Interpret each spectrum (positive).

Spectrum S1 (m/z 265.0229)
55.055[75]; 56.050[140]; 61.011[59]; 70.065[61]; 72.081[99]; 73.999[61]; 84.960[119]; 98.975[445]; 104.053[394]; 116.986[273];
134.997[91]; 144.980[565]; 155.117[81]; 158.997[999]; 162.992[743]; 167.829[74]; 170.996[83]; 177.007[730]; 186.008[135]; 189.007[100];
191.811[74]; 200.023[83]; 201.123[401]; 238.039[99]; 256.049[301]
Reads as metal adduct ion. It comes off at 1.1 min.

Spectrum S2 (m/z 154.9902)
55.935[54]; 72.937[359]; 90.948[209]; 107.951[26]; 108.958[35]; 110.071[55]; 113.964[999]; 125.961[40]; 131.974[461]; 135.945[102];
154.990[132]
Reads as inorganic or metal-containing ion. It comes off at 1.1 min.

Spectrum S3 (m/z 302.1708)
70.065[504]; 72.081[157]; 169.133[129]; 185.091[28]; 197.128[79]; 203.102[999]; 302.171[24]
Tentatively Val-Pro-Ser, CC(C)C(N)C(=O)N1CCCC1C(=O)NC(CO)C(=O)O or a related isomer (C13H23N3O5, [M+H]+). Likely class: Polypeptides. It comes off at 1.1 min.
Structure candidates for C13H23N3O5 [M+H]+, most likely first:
- 0.59 Val-Pro-Ser, CC(C)C(N)C(=O)N1CCCC1C(=O)NC(CO)C(=O)O
- 0.41 not listed
Peak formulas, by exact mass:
- 70.065 C4H8N+
- 72.081 C4H10N+
- 169.133 C9H17N2O+
- 197.128 C10H17N2O2+
- 203.102 C8H15N2O4+
- 302.171 precursor

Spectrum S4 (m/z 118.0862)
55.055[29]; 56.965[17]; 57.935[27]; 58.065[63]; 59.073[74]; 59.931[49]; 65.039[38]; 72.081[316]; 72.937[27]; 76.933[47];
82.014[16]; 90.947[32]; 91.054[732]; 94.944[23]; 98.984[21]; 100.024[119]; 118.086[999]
Composition C5H12NO2+; not identified further. May be an in-source fragment. It comes off at 1.1 min.

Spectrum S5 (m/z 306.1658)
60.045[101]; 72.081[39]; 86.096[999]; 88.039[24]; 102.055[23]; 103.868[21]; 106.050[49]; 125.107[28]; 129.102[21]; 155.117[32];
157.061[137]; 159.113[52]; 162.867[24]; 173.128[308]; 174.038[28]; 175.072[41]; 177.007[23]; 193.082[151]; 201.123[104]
Tentatively Leu-Ser-Ser, CC(C)CC(N)C(=O)NC(CO)C(=O)NC(CO)C(=O)O or a related isomer (C12H23N3O6, [M+H]+). Likely class: Polypeptides. It comes off at 1.1 min.
Structure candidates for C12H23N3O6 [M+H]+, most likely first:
- 0.39 Leu-Ser-Ser, CC(C)CC(N)C(=O)NC(CO)C(=O)NC(CO)C(=O)O
- 0.08 Ile-Ser-Ser, CCC(C)C(N)C(=O)NC(CO)C(=O)NC(CO)C(=O)O
- 0.53 not listed
Peak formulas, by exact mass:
- 60.045 C2H6NO+
- 86.096 C5H12N+
- 106.050 C3H8NO3+
- 157.061 C6H9N2O3+
- 159.113 C7H15N2O2+
- 173.128 C8H17N2O2+
- 175.072 C6H11N2O4+
- 193.082 C6H13N2O5+
- 201.123 C9H17N2O3+

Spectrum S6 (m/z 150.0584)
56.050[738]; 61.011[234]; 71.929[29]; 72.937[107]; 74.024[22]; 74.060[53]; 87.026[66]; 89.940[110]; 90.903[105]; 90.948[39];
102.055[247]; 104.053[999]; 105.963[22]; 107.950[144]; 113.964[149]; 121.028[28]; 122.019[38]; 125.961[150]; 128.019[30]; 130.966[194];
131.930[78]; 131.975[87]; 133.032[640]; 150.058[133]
[M+H]+ of C5H11NO2S, probably Methionine, CSCCC(N)C(=O)O. It comes off at 1.1 min.
Structure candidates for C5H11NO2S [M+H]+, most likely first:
- 0.89 Methionine, CSCCC(N)C(=O)O
- 0.11 not listed
Peak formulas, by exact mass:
- 56.050 C3H6N+
- 61.011 C2H5S+
- 74.060 C3H8NO+
- 87.026 C4H7S+
- 102.055 C4H8NO2+
- 104.053 C4H10NS+
- 133.032 C5H9O2S+
- 150.058 precursor

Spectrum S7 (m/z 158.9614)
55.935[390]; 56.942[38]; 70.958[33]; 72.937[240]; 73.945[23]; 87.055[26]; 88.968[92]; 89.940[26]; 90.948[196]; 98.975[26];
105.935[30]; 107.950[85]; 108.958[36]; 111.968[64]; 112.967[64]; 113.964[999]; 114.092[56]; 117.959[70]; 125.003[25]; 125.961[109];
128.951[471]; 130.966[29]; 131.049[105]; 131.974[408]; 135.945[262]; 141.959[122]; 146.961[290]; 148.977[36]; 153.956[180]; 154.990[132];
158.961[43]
Reads as inorganic or metal-containing ion. It comes off at 1.1 min.

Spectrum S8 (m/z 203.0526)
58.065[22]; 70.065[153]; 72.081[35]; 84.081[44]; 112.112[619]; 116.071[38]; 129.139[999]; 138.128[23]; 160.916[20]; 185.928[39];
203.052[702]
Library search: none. No confident formula. It comes off at 1.1 min.

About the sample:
Species named by the depositors: Mammalia
Instrument: Q Exactive
This injection: material: in vitro digested food; extract: 50% methanol; method: LC-MS/MS, Q Exactive, DDA
Data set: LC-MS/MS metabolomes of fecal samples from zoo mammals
